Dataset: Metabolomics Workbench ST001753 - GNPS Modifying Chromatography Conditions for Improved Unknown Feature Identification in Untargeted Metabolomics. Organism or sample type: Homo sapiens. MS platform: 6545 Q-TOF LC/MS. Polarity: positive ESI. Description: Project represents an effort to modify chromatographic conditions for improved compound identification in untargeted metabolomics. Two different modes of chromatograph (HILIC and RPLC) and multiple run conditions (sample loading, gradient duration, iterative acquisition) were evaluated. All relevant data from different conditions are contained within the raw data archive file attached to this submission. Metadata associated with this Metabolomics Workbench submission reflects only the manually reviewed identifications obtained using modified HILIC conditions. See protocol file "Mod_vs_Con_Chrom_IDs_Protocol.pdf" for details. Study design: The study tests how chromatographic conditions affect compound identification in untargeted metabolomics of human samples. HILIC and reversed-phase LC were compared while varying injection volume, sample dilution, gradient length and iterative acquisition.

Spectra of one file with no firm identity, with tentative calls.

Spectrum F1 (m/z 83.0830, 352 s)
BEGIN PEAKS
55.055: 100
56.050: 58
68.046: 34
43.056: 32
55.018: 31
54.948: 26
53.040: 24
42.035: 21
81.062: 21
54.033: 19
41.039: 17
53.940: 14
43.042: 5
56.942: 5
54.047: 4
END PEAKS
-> No annotation.

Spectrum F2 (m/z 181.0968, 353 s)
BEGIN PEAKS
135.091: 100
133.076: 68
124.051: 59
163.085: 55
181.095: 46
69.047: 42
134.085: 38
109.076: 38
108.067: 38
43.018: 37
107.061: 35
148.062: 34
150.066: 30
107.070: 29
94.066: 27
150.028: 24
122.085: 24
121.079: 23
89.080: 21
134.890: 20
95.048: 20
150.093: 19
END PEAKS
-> Mass differences fit CH2O2 to 135.091. Fragments: 135.091 C8H11N2+, 133.076 C8H9N2+, 109.076 C6H9N2+, 43.018 C2H3O+. Best ion formula, uncertain: C9H13N2O2+. Confidence 0.83.

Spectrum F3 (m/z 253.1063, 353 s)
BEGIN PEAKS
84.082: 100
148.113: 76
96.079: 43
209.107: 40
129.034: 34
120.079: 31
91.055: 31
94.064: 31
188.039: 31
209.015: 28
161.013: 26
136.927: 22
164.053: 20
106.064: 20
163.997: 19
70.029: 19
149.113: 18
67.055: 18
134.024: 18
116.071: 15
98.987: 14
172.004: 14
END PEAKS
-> Low-mass fragments fit 116.071 C5H10NO2+, 70.029 C3H4NO+.

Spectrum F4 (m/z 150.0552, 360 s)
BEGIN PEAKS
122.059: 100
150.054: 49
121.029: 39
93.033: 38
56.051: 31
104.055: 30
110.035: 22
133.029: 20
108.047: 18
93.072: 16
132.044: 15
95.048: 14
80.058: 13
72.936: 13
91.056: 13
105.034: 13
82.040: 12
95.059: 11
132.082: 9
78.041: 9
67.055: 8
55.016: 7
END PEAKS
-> Mass differences fit NH3 to 133.029, H2O to 132.044, CO to 122.059, CH3NO to 105.034. Ion C8H8NO2+, likely [M+H]+ of C8H7NO2; structure open. Confidence 0.81.

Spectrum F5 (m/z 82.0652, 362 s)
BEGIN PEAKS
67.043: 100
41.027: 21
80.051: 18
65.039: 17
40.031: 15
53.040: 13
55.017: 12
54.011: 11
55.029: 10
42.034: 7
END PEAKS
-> Mass differences fit NH3 to 65.039. Tentatively 1-Methylpyrrole, Cn1cccc1 (C5H7N, [M+H]+).

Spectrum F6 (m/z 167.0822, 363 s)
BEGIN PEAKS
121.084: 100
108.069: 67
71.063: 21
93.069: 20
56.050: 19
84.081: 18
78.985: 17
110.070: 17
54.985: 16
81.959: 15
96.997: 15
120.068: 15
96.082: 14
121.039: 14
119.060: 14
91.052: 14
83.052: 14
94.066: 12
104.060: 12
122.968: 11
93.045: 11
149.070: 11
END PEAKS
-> Low-mass fragments fit 119.060 C7H7N2+, 93.069 C7H9+, 84.081 C5H10N+.

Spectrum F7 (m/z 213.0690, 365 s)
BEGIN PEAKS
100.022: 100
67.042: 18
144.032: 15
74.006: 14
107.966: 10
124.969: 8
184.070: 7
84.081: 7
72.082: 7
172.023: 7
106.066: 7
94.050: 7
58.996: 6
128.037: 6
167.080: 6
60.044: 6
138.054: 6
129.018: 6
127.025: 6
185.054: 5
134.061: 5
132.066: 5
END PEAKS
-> Low-mass fragments fit 84.081 C5H10N+, 60.044 C2H6NO+. Candidate ion formulas, none certain: C9H13N2O2S+, score 0.26.

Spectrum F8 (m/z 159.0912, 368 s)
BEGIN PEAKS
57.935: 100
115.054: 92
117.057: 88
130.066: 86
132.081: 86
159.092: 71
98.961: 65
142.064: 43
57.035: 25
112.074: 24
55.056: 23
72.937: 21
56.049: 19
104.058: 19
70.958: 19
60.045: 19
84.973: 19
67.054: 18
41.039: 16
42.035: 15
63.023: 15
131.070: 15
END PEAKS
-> Mass differences fit NH3 to 142.064, HCN to 132.081. Low-mass fragments fit 132.081 C9H10N+, 115.054 C9H7+, 67.054 C5H7+, 63.023 C5H3+, 41.039 C3H5+.

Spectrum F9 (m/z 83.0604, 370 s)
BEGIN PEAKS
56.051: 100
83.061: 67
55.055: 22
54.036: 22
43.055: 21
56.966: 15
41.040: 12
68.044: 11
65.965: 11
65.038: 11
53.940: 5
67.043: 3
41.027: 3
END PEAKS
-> Mass differences fit HCN to 56.051. The ion is C4H7N2+. A better scan would help confirm this.

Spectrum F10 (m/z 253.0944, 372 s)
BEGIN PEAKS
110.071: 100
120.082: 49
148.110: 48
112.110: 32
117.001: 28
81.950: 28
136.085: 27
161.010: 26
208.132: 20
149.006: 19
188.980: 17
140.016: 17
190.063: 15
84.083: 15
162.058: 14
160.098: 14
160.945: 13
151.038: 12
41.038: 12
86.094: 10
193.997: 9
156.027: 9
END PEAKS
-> Low-mass fragments fit 110.071 C5H8N3+, 41.038 C3H5+.

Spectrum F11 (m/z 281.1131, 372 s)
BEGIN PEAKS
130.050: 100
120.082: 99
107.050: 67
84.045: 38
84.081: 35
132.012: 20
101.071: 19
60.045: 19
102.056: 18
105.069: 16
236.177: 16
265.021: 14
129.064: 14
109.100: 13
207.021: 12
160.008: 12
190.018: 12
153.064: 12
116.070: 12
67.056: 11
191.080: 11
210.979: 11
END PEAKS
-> Ion C13H17N2O5+, likely [M+H]+ of C13H16N2O5; structure open. Confidence 0.83.
Chance of each structure for C13H16N2O5 [M+H]+: 3-hydroxyphenylacetoylglutamine, NC(=O)CCC(NC(=O)Cc1cccc(O)c1)C(=O)O, p=9%; NC(=O)CCC(NC(=O)Cc1ccc(O)cc1)C(=O)O (in silico), p=5%; something else, p=86%

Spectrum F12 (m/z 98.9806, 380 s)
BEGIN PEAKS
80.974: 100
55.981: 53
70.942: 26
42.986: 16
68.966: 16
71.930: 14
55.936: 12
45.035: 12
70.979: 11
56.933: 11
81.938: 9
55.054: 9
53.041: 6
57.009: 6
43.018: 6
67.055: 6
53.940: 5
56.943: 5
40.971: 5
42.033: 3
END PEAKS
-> Likely inorganic or metal-containing ion. Confidence 0.80.

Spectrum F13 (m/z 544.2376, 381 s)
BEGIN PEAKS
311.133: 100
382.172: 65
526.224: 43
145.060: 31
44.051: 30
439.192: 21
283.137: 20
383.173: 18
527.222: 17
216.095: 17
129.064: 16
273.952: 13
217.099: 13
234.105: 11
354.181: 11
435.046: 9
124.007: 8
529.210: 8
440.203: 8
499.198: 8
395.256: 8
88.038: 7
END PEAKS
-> Best ion formula, uncertain: C24H35N5NaO8+. Confidence 0.60.

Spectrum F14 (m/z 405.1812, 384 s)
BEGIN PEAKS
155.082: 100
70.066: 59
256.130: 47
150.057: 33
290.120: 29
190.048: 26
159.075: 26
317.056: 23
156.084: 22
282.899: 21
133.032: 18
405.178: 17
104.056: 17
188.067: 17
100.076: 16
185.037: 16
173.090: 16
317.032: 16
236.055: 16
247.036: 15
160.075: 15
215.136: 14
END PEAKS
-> Low-mass fragments fit 100.076 C5H10NO+.

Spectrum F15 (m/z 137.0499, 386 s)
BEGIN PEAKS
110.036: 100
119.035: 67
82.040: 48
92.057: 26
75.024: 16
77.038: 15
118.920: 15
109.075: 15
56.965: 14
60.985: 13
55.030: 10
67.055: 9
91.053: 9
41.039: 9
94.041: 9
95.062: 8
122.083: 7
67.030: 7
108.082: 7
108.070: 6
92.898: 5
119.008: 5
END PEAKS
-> Unknown.

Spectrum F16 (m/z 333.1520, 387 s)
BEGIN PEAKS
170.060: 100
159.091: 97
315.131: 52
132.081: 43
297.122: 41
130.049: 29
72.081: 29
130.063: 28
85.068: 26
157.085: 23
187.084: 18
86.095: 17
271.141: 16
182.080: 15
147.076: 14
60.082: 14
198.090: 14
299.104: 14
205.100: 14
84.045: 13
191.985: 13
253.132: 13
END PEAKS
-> Low-mass fragments fit 159.091 C10H11N2+, 157.085 C8H13O3+, 147.076 C5H11N2O3+, 72.081 C4H10N+.

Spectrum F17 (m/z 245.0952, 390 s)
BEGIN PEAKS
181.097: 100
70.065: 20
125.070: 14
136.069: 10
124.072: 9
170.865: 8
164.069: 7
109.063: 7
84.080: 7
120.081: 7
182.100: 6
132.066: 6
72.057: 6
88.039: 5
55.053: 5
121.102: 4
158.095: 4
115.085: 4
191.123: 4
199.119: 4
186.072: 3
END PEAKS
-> Ion C10H17N2O3S+, likely [M+H]+ of C10H16N2O3S; structure open. Confidence 0.84.

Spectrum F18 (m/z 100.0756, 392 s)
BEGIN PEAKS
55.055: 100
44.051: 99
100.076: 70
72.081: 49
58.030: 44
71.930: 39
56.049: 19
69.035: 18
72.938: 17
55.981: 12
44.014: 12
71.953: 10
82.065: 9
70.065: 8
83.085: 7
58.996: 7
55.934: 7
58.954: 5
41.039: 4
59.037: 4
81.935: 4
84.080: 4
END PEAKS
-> Mass differences fit CO to 72.081, C3H6 to 58.030, CH3NO to 55.055, C4H8 to 44.014. Best ion formula, uncertain: C5H10NO+. This spectrum alone may not be enough to confirm it.

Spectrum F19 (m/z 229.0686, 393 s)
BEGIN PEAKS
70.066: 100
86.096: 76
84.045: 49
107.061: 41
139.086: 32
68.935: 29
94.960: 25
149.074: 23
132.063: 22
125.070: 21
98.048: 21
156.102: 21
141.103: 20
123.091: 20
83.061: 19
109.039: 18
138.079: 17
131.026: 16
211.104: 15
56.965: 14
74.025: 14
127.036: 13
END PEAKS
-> Low-mass fragments fit 109.039 C5H5N2O+, 84.045 C4H6NO+.

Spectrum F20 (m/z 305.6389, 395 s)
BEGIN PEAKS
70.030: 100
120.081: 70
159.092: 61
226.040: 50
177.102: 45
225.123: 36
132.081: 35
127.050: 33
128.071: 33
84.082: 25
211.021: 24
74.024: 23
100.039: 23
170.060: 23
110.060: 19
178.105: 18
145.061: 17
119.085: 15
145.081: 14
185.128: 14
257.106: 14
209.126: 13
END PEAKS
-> Low-mass fragments fit 100.039 C4H6NO2+, 74.024 C2H4NO2+.

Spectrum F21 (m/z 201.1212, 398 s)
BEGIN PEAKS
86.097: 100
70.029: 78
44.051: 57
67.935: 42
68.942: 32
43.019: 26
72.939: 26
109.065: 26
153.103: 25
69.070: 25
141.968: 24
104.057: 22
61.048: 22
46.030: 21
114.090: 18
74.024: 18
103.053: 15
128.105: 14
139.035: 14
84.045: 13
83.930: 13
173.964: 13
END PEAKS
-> Low-mass fragments fit 86.097 C5H12N+.

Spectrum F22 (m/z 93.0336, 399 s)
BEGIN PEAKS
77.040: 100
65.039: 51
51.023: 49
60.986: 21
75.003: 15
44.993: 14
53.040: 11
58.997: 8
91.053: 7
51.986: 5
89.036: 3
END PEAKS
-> Mass differences fit CO to 65.039, C2H2O to 51.023. Best ion formula, uncertain: C6H5O+.
